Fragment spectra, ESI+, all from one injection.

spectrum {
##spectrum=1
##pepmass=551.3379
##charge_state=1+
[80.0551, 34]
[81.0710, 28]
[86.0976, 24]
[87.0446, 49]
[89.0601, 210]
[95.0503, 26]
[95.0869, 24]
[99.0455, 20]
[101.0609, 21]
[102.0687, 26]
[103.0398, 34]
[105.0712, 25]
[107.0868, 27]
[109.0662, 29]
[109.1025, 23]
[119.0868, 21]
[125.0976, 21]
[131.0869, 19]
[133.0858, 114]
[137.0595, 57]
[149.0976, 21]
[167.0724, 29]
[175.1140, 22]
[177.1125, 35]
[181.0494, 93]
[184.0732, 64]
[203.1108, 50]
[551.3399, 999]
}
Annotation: Fragments with one fitting formula: 103.0398 C4H7O3+, 89.0601 C4H9O2+, 87.0446 C4H7O2+. Eluted at 203 s.

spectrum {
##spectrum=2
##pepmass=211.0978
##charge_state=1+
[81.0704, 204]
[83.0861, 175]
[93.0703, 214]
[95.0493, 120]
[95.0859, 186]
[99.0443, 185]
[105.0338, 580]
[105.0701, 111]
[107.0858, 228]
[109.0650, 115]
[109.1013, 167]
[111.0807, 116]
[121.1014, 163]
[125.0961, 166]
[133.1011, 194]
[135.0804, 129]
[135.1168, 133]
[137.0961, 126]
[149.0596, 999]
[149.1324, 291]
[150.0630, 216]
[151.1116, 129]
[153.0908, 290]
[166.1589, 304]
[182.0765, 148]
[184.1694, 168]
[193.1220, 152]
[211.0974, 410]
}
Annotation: Fragments with one fitting formula: 135.1168 C10H15+, 121.1014 C9H13+, 111.0807 C7H11O+, 109.1013 C8H13+, 109.0650 C7H9O+, 107.0858 C8H11+, 105.0701 C8H9+, 99.0443 C5H7O2+, 95.0859 C7H11+, 95.0493 C6H7O+, 93.0703 C7H9+, 83.0861 C6H11+, 81.0704 C6H9+. Eluted at 207 s.

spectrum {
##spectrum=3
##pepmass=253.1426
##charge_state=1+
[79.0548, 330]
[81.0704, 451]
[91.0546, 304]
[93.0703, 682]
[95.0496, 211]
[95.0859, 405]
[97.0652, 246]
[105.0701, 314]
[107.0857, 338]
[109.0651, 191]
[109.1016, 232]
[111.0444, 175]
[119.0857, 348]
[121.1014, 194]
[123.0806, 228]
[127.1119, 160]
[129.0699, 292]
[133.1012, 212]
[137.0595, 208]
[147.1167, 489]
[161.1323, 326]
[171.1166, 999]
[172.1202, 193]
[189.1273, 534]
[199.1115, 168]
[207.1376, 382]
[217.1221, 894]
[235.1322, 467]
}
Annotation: A weak lead: FA 14:4;O2, C14H20O4, [M+H]+. Eluted at 207 s.
Peak formulas, by exact mass: 235.1322 = C14H19O3+ loss of H2O | 217.1221 = C14H17O2+ loss of 2 H2O | 207.1376 = C13H19O2+ loss of CH2O2 | 199.1115 = C14H15O+ loss of 3 H2O | 189.1273 = C13H17O+ loss of CH2O2 + H2O | 171.1166 = C13H15+ loss of CH6O4 | 161.1323 = C12H17+ loss of C2H4O4 | 147.1167 = C11H15+ | 137.0595 = C8H9O2+ | 129.0699 = C10H9+ | 127.1119 = C8H15O+ | 123.0806 = C8H11O+ | 121.1014 = C9H13+ | 119.0857 = C9H11+ | 111.0444 = C6H7O2+ | 109.1016 = C8H13+ | 109.0651 = C7H9O+ | 107.0857 = C8H11+ | 105.0701 = C8H9+ | 97.0652 = C6H9O+ | 95.0859 = C7H11+ | 95.0496 = C6H7O+ | 93.0703 = C7H9+ | 91.0546 = C7H7+ | 81.0704 = C6H9+ | 79.0548 = C6H7+

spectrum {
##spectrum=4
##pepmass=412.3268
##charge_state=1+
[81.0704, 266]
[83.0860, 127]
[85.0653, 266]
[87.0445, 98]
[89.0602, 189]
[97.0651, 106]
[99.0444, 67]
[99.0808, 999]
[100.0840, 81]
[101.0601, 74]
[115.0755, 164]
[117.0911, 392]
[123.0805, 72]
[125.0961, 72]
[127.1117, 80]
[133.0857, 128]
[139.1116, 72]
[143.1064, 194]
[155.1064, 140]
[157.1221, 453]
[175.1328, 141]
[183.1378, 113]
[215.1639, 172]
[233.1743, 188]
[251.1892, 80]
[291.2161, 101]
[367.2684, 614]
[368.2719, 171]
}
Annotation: C20H46NO7+; most likely C20H42O7 as [M+NH4]+. No structure assigned. Eluted at 208 s.
Peak formulas, by exact mass: 367.2684 = C18H39O7+ loss of C2H7N | 215.1639 = C12H23O3+ | 183.1378 = C11H19O2+ | 175.1328 = C9H19O3+ | 157.1221 = C9H17O2+ | 155.1064 = C9H15O2+ | 143.1064 = C8H15O2+ | 139.1116 = C9H15O+ | 127.1117 = C8H15O+ | 125.0961 = C8H13O+ | 123.0805 = C8H11O+ | 117.0911 = C6H13O2+ | 115.0755 = C6H11O2+ | 101.0601 = C5H9O2+ | 99.0808 = C6H11O+ | 99.0444 = C5H7O2+ | 97.0651 = C6H9O+ | 89.0602 = C4H9O2+ | 87.0445 = C4H7O2+ | 85.0653 = C5H9O+ | 83.0860 = C6H11+ | 81.0704 = C6H9+

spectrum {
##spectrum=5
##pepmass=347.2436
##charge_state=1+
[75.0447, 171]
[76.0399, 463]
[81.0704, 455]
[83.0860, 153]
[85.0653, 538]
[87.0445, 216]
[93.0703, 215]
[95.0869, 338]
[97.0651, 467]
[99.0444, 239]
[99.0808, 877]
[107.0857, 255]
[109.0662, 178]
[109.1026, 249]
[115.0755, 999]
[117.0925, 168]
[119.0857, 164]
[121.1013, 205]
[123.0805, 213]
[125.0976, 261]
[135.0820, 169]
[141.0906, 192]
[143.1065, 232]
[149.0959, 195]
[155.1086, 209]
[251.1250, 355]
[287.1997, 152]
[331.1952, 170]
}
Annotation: C18H35O6+; most likely C18H34O6 as [M+H]+. No structure assigned. This scan alone may not settle the call. Eluted at 211 s.
Chance of each structure for C18H34O6 [M+H]+: Sorbitan monolaurate, CCCCCCCCCCCC(=O)OCC(O)C1OCC(O)C1O (23%) | Phloionic acid, O=C(O)CCCCCCCC(O)C(O)CCCCCCCC(=O)O (3%) | 6-(6,12-dihydroxydodecanoyloxy)hexanoic acid, O=C(O)CCCCCOC(=O)CCCCC(O)CCCCCCO (3%) | something else (71%)
Peak formulas, by exact mass: 149.0959 = C10H13O+ | 143.1065 = C8H15O2+ | 141.0906 = C8H13O2+ | 123.0805 = C8H11O+ | 121.1013 = C9H13+ | 119.0857 = C9H11+ | 115.0755 = C6H11O2+ | 107.0857 = C8H11+ | 99.0808 = C6H11O+ | 99.0444 = C5H7O2+ | 97.0651 = C6H9O+ | 93.0703 = C7H9+ | 87.0445 = C4H7O2+ | 85.0653 = C5H9O+ | 83.0860 = C6H11+ | 81.0704 = C6H9+ | 75.0447 = C3H7O2+

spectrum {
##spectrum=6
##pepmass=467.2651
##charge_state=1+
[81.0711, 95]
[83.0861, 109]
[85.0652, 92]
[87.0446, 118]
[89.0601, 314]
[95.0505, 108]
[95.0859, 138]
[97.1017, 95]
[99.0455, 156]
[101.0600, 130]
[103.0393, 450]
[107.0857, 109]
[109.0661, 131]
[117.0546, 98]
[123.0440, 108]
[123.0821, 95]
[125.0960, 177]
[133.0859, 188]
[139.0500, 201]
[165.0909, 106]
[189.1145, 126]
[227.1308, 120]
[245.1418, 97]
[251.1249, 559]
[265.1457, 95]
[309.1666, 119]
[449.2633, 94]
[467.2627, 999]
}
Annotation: Fragments with one fitting formula: 139.0500 C6H7N2O2+, 117.0546 C5H9O3+, 107.0857 C8H11+, 103.0393 C4H7O3+, 101.0600 C5H9O2+, 97.1017 C7H13+, 95.0859 C7H11+, 89.0601 C4H9O2+, 87.0446 C4H7O2+, 85.0652 C5H9O+, 83.0861 C6H11+. Eluted at 212 s.

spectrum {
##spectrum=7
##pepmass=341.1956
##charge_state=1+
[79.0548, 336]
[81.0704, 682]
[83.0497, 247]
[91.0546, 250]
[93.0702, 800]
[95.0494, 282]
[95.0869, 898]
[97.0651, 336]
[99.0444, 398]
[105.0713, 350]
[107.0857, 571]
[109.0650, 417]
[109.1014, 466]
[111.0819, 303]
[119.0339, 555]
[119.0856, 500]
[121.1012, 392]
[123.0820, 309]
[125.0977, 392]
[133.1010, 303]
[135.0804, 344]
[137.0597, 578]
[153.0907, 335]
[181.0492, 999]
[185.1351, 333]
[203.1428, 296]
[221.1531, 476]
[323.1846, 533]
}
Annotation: Fragments with one fitting formula: 121.1012 C9H13+, 119.0856 C9H11+, 109.1014 C8H13+, 109.0650 C7H9O+, 107.0857 C8H11+, 99.0444 C5H7O2+, 97.0651 C6H9O+, 95.0494 C6H7O+, 93.0702 C7H9+, 91.0546 C7H7+, 83.0497 C5H7O+, 81.0704 C6H9+, 79.0548 C6H7+. Eluted at 212 s.

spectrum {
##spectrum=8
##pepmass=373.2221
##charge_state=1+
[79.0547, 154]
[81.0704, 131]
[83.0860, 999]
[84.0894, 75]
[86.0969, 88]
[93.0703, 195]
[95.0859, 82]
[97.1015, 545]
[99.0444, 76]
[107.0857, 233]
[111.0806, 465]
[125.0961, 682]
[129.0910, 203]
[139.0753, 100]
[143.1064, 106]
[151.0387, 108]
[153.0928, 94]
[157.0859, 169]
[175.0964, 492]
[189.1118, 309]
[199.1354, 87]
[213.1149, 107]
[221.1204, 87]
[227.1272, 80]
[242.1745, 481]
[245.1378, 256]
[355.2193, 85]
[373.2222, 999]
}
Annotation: Tentative composition C19H33O7+. This scan alone may not settle the call. Eluted at 215 s.
Peak formulas, by exact mass: 373.2222 = C19H33O7+ precursor | 245.1378 = C12H21O5+ | 227.1272 = C12H19O4+ | 189.1118 = C9H17O4+ | 175.0964 = C8H15O4+ | 157.0859 = C8H13O3+ | 151.0387 = C8H7O3+ | 143.1064 = C8H15O2+ | 139.0753 = C8H11O2+ | 129.0910 = C7H13O2+ | 125.0961 = C8H13O+ | 111.0806 = C7H11O+ | 107.0857 = C8H11+ | 99.0444 = C5H7O2+ | 97.1015 = C7H13+ | 95.0859 = C7H11+ | 93.0703 = C7H9+ | 83.0860 = C6H11+ | 81.0704 = C6H9+ | 79.0547 = C6H7+

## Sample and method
Source given for the study: environmental samples
MS platform: Q Exactive
Extract: 50% ethanol swab
Setting: roommates apartment
Material: surface swab
Title: MS Human Habitat Group 4
